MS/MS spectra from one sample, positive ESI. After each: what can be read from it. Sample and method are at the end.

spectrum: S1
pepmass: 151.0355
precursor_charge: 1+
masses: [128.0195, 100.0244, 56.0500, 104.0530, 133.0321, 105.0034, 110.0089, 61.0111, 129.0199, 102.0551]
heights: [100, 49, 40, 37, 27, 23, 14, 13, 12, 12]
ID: Likely magnesium adduct ion: MgC5H7N2O2+. A better scan would help confirm this. (p = 0.77). It comes off at 17 s.

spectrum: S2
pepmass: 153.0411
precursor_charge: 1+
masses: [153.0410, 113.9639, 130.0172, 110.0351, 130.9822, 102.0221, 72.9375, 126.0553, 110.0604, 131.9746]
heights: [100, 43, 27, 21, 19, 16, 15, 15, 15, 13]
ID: Ion C5H5N4O2+, likely [M+H]+ of C5H4N4O2; structure open. It comes off at 27 s.

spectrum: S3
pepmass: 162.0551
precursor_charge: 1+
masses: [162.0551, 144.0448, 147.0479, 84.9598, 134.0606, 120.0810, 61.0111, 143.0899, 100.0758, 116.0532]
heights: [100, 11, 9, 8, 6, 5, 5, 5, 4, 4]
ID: Ion C9H8NO2+, likely [M+H]+ of C9H7NO2; structure open. It comes off at 22 s.

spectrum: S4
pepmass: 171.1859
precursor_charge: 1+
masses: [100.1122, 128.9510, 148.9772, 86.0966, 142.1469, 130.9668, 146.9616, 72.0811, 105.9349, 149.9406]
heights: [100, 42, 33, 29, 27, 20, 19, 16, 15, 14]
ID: Ion C10H23N2+, likely [M+H]+ of C10H22N2; structure open. Some main peaks are unassigned, so the spectrum may be mixed. It comes off at 26 s.

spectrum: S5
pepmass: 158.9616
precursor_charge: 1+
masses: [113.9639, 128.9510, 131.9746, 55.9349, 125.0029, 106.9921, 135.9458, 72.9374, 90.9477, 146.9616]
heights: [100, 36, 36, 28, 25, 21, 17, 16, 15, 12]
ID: Reads as inorganic or metal-containing ion. (p = 0.80). It comes off at 28 s.

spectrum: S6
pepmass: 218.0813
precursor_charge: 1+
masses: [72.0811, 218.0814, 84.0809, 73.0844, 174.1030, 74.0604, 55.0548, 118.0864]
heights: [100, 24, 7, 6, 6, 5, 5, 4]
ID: Formula candidates: C12H12NO3+, score 0.89. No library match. It comes off at 24 s.

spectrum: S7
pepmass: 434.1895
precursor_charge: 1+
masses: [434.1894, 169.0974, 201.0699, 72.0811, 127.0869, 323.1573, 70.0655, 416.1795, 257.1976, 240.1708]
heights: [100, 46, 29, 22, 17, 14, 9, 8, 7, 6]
ion: ["C17H32N5O4S2+ (precursor)", "C8H13N2O2+", null, "C4H10N+", "C6H11N2O+", "C12H27N4O2S2+ (C5H5NO2 lost)", "C4H8N+", "C17H30N5O3S2+ (H2O lost)", "C12H25N4O2+ (C5H7NO2S2 lost)", "C12H22N3O2+ (C5H10N2O2S2 lost)"]
ID: Ion C17H32N5O4S2+, likely [M+H]+ of C17H31N5O4S2; structure open. Class: Carboxylic acids and derivatives. (p = 0.87). It comes off at 23 s.

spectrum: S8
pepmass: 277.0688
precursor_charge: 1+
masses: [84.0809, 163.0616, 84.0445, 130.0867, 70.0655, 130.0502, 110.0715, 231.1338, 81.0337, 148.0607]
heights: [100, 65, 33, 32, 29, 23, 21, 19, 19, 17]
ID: Low-mass fragments fit 148.0607 C5H10NO4+, 130.0867 C6H12NO2+, 130.0502 C5H8NO3+, 110.0715 C5H8N3+, 84.0809 C5H10N+, 84.0445 C4H6NO+, 81.0337 C5H5O+, 70.0655 C4H8N+. Possible markers: 110.0715 (histidine immonium), 84.0809 (lysine or pipecolate immonium), 84.0445 (glutamate or glutamine fragment). Formula: undetermined. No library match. It comes off at 19 s.

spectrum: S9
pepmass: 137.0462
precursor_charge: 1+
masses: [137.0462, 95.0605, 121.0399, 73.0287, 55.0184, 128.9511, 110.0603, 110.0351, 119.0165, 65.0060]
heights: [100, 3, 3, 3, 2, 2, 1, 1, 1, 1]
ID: The ion is C5H5N4O+. It comes off at 17 s.

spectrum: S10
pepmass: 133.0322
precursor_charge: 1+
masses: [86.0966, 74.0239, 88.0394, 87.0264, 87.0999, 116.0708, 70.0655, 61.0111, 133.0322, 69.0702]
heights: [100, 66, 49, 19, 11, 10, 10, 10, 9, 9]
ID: Precursor loses CH2O2 to 87.0264. Low-mass fragments fit 69.0702 C5H9+. Formula: undetermined. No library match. It comes off at 18 s.

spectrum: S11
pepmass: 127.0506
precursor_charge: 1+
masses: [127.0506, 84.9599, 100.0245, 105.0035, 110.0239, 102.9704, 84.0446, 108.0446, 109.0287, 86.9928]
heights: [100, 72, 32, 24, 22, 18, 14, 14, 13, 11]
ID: Likely Thymine, Cc1cnc(O)nc1O (C5H6N2O2, [M+H]+). It comes off at 24 s.

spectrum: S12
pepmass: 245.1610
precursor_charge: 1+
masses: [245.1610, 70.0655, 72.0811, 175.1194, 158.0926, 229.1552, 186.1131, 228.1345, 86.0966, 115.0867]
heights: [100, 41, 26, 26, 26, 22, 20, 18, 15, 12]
ion: ["C10H21N4O3+ (precursor)", "C4H8N+ (C6H13N3O3 lost)", "C4H10N+ (C6H11N3O3 lost)", "C6H15N4O2+ (C4H6O lost)", "C6H12N3O2+ (C4H9NO lost)", null, "C9H16NO3+ (CH5N3 lost)", "C10H18N3O3+ (NH3 lost)", "C5H12N+ (C5H9N3O3 lost)", "C5H11N2O+ (C5H10N2O2 lost)"]
ID: Tentatively C4:0 N-Acyl Arginine, CCCC(=O)NC(CCCNC(=N)N)C(=O)O or a related isomer (C10H20N4O3, [M+H]+). The candidate was generated in silico. Class: Carboxylic acids and derivatives. (p = 0.74). It comes off at 26 s.
Candidates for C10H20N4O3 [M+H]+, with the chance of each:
C4:0 N-Acyl Arginine, CCCC(=O)NC(CCCNC(=N)N)C(=O)O (in silico): 0.74
none of these: 0.26

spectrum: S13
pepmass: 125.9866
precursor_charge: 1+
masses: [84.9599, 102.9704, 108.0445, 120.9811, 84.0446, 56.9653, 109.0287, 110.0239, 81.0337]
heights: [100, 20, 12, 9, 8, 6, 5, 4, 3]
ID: Likely calcium adduct ion: CaC3H4NO2+. (p = 0.65). It comes off at 25 s.

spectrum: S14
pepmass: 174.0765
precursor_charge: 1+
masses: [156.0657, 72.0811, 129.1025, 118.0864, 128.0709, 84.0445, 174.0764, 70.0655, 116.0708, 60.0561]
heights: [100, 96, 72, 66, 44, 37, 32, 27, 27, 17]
ion: ["C7H10NO3+ (H2O lost)", "C4H10N+ (C3H2O4 lost)", null, "C5H12NO2+ (C2O2 lost)", "C6H10NO2+ (CH2O2 lost)", "C4H6NO+ (C3H6O3 lost)", "C7H12NO4+ (precursor)", "C4H8N+ (C3H4O4 lost)", "C5H10NO2+ (C2H2O2 lost)", null]
ID: Ion C7H12NO4+, likely [M+H]+ of C7H11NO4; structure open. (p = 0.81). It comes off at 20 s.

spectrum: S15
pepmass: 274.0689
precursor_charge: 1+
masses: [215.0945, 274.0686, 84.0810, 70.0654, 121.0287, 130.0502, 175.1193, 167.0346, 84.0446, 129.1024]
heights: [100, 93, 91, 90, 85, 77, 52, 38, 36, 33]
ion: [null, "C9H17KNO6+ (precursor)", "C5H10N+ (C4H7KO6 lost)", "C4H8N+", "C7H5O2+ (C2H12KNO4 lost)", "C5H8NO3+ (C4H9KO3 lost)", null, "C8H7O4+ (CH10KNO2 lost)", "C4H6NO+ (C5H11KO5 lost)", null]
ID: Ion C9H17KNO6+, likely [M+K]+ of C9H17NO6; structure open. This ion alone may not settle the call. (p = 0.70). It comes off at 17 s.

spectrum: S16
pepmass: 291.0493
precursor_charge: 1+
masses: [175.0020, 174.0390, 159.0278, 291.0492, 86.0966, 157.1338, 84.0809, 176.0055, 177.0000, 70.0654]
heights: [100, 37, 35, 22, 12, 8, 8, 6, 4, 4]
ion: [null, "C4H6N4O4+•", null, "C10H12KN4O4+ (precursor)", null, null, "C5H10N+", null, null, "C4H8N+"]
ID: [M+K]+ of C10H12N4O4; best candidate, uncertain: Deoxyinosine, O=c1[nH]cnc2c1ncn2C1CC(O)C(CO)O1. (p = 0.54). It comes off at 23 s.
Candidates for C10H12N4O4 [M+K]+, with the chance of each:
Deoxyinosine, O=c1[nH]cnc2c1ncn2C1CC(O)C(CO)O1: 0.54
none of these: 0.46

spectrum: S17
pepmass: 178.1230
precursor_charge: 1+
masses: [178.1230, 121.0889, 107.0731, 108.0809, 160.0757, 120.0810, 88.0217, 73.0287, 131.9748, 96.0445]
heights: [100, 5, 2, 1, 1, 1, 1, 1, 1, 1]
ion: ["C11H16NO+ (precursor)", "C8H11N+•", "C7H9N+•", "C7H10N+ (C4H6O lost)", null, "C8H10N+ (C3H6O lost)", null, null, null, "C5H6NO+ (C6H10 lost)"]
ID: Tentative composition C11H16NO+. (p = 0.83). It comes off at 28 s.

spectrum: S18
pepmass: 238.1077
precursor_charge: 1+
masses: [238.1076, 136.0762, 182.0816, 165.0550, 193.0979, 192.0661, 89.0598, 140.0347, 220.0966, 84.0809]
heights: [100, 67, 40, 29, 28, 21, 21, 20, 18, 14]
ion: ["C12H16NO4+ (precursor)", "C8H10NO+ (C4H6O3 lost)", "C9H12NO3+ (C3H4O lost)", "C9H9O3+ (C3H7NO lost)", null, "C10H10NO3+ (C2H6O lost)", "C4H9O2+ (C8H7NO2 lost)", "C6H6NO3+ (C6H10O lost)", "C12H14NO3+ (H2O lost)", "C5H10N+ (C7H6O4 lost)"]
ID: [M+H]+ of C12H15NO4; probably 3-(4-hydroxyphenyl)-2-(propanoylamino)propanoic acid, CCC(=O)NC(Cc1ccc(O)cc1)C(=O)O or a near isomer. Class: Carboxylic acids and derivatives. (p = 0.76). It comes off at 26 s.
Candidates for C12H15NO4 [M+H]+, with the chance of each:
3-(4-hydroxyphenyl)-2-(propanoylamino)propanoic acid, CCC(=O)NC(Cc1ccc(O)cc1)C(=O)O: 0.50
none of these: 0.50

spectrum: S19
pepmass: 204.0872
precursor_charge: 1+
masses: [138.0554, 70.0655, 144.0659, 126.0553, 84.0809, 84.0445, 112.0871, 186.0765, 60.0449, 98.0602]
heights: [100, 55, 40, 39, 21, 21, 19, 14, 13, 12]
ion: ["C7H8NO2+ (CH6O3 lost)", "C4H8N+ (C4H6O5 lost)", "C6H10NO3+ (C2H4O2 lost)", "C6H8NO2+ (C2H6O3 lost)", "C5H10N+ (C3H4O5 lost)", "C4H6NO+ (C4H8O4 lost)", null, "C8H12NO4+ (H2O lost)", "C2H6NO+ (C6H8O4 lost)", "C5H8NO+ (C3H6O4 lost)"]
ID: [M+H-H2O]+ of C8H15NO6; probably N-acetylglucosamine, CC(=O)NC1C(O)OC(CO)C(O)C1O or a near isomer. Class: Organooxygen compounds. (p = 0.74). It comes off at 18 s.
Candidates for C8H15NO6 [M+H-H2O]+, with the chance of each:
N-acetylglucosamine, CC(=O)NC1C(O)OC(CO)C(O)C1O: 0.38
N-Acetyl-D-Mannosamine, CC(=O)NC(C=O)C(O)C(O)C(O)CO: 0.05
CC(=O)NC1C(O)C(O)OC(CO)C1O: 0.04
none of these: 0.53

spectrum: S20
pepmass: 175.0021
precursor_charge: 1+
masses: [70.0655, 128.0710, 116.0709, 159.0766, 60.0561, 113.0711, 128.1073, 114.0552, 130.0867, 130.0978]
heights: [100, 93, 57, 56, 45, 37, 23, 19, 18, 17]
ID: Formula: undetermined. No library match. It comes off at 18 s.

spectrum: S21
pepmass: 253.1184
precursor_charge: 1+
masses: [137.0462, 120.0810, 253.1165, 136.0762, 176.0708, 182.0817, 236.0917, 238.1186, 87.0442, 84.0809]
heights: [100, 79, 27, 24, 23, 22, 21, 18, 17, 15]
ion: [null, "C8H10N+ (C4H7NO4 lost)", "C12H17N2O4+ (precursor)", "C8H10NO+ (C4H7NO3 lost)", "C10H10NO2+ (C2H7NO2 lost)", "C9H12NO3+ (C3H5NO lost)", "C12H14NO4+ (NH3 lost)", null, "C4H7O2+ (C8H10N2O2 lost)", "C5H10N+ (C7H7NO4 lost)"]
ID: Ion C12H17N2O4+, likely [M+H]+ of C12H16N2O4; structure open. (p = 0.85). It comes off at 27 s.

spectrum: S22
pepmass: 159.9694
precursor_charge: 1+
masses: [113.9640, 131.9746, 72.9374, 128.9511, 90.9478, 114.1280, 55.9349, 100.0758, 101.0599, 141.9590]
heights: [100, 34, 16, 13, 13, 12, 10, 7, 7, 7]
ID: Reads as inorganic or metal-containing ion. (p = 0.80). It comes off at 27 s.

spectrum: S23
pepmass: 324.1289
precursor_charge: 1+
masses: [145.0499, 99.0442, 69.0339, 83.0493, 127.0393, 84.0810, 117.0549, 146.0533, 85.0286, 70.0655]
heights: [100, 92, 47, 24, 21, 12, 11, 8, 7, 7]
ion: ["C6H9O4+ (C6H13NO5 lost)", "C5H7O2+", "C4H5O+", "C5H7O+", "C6H7O3+ (C6H15NO6 lost)", null, "C5H9O3+", null, "C4H5O2+", null]
ID: Ion C12H22NO9+, likely [M+NH4]+ of C12H18O9; structure open. (p = 0.89). It comes off at 27 s.

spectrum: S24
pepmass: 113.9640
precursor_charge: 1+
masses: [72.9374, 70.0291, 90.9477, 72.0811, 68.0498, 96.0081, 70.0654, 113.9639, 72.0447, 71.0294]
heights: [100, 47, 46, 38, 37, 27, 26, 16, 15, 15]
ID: Likely iron adduct ion: FeC2H4NO+. (p = 0.97). It comes off at 19 s.

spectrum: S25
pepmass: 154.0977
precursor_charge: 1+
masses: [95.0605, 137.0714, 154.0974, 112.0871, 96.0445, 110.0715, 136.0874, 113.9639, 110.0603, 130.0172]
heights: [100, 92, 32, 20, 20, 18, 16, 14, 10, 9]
ion: ["C5H7N2+ (C2H5NO lost)", "C7H9N2O+ (NH3 lost)", "C7H12N3O+ (precursor)", "C5H10N3+ (C2H2O lost)", "C5H6NO+ (C2H6N2 lost)", "C5H8N3+ (C2H4O lost)", "C7H10N3+ (H2O lost)", null, "C6H8NO+ (CH4N2 lost)", null]
ID: Likely N-Acetylhistamine, CC(=O)NCCc1c[nH]cn1 (C7H11N3O, [M+H]+). (p = 0.89). It comes off at 18 s.
Candidates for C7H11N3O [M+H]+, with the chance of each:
N-Acetylhistamine, CC(=O)NCCc1c[nH]cn1: 0.89
none of these: 0.11

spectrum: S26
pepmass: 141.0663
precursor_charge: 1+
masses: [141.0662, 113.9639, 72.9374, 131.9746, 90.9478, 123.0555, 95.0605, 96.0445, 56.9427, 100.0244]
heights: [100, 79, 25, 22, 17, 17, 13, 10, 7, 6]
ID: Tentative composition C6H9N2O2+. It comes off at 17 s.

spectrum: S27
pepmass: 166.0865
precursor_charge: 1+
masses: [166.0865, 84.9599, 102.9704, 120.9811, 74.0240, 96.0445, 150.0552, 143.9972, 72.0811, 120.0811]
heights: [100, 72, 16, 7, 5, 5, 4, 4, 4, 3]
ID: The ion is C9H12NO2+. A better scan would help confirm this. It comes off at 17 s.

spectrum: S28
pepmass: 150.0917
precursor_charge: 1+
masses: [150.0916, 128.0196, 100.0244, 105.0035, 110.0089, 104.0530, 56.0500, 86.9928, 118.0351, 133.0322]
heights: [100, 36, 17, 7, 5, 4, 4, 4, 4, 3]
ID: Tentative composition C9H12NO+. This ion alone may not settle the call. It comes off at 25 s.

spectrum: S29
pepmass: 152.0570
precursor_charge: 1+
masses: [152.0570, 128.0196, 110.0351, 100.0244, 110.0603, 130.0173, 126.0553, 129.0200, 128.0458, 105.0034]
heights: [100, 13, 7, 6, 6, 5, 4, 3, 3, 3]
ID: The ion is C5H6N5O+. It comes off at 23 s.

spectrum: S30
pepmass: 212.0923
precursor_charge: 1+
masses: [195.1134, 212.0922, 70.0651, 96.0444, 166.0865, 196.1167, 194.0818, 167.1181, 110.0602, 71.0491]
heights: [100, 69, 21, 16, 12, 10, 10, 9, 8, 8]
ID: Tentative composition C10H14NO4+. It comes off at 19 s.

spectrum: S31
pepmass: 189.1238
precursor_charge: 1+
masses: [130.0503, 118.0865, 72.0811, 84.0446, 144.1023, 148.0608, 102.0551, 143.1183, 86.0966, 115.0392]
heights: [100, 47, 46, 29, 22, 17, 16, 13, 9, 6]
ion: ["C5H8NO3+ (C3H9N lost)", "C5H12NO2+ (C3H5NO lost)", "C4H10N+ (C4H7NO3 lost)", "C4H6NO+ (C4H11NO2 lost)", "C7H14NO2+ (CH3NO lost)", null, "C4H8NO2+ (C4H9NO lost)", "C7H15N2O+ (CH2O2 lost)", "C5H12N+ (C3H5NO3 lost)", "C5H7O3+ (C3H10N2 lost)"]
ID: Ion C8H17N2O3+, likely [M+H]+ of C8H16N2O3; structure open. (p = 0.75). It comes off at 21 s.

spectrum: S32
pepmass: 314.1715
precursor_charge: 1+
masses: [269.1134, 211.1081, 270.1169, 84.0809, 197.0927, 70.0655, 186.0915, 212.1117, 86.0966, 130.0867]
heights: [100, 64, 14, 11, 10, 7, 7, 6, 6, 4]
ion: ["C12H17N2O5+ (C2H7N lost)", "C10H15N2O3+ (C4H9NO2 lost)", null, "C5H10N+", "C9H13N2O3+ (C5H11NO2 lost)", "C4H8N+", "C12H12NO+ (C2H12N2O4 lost)", null, "C5H12N+", "C6H12NO2+ (C8H12N2O3 lost)"]
ID: Tentative composition C14H24N3O5+. (p = 0.66). It comes off at 29 s.

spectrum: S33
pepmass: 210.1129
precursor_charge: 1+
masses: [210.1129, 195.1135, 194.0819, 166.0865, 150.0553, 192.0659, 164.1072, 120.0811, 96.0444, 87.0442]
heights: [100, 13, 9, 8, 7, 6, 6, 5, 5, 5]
ion: ["C11H16NO3+ (precursor)", null, "C10H12NO3+ (CH4 lost)", "C9H12NO2+ (C2H4O lost)", "C8H8NO2+ (C3H8O lost)", null, "C10H14NO+ (CH2O2 lost)", "C8H10N+ (C3H6O3 lost)", "C5H6NO+ (C6H10O2 lost)", "C4H7O2+ (C7H9NO lost)"]
ID: The ion is C11H16NO3+. (p = 0.99). It comes off at 20 s.

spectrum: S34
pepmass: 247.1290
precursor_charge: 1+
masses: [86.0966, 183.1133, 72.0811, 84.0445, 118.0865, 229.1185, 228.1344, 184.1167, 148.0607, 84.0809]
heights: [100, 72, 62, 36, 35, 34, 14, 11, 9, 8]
ion: ["C5H12N+ (C5H7NO5 lost)", "C9H15N2O2+ (CH2O2 + H2O lost)", "C4H10N+ (C6H9NO5 lost)", "C4H6NO+ (C6H13NO4 lost)", "C5H12NO2+ (C5H7NO3 lost)", "C10H17N2O4+ (H2O lost)", null, null, "C5H10NO4+ (C5H9NO lost)", "C5H10N+ (C5H9NO5 lost)"]
ID: Ion C10H19N2O5+, likely [M+H]+ of C10H18N2O5; structure open. Class: Carboxylic acids and derivatives. (p = 0.98). It comes off at 20 s.
Candidates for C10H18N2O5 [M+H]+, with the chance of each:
Ile-Asp, CCC(C)C(N)C(=O)NC(CC(=O)O)C(=O)O: 0.13
Leu-Asp, CC(C)CC(N)C(=O)NC(CC(=O)O)C(=O)O: 0.11
Asp-Ile, CCC(C)C(NC(=O)C(N)CC(=O)O)C(=O)O: 0.07
none of these: 0.69

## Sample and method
Organism: Homo sapiens
Mass spectrometer: Q Exactive
Study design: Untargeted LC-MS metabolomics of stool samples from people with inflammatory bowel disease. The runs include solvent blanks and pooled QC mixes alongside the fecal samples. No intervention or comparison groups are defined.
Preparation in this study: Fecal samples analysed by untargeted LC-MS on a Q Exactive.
Material: feces
Clinical group: inflammatory bowel disease
Dataset: IBD Stool Samples Metabolomics
Tags: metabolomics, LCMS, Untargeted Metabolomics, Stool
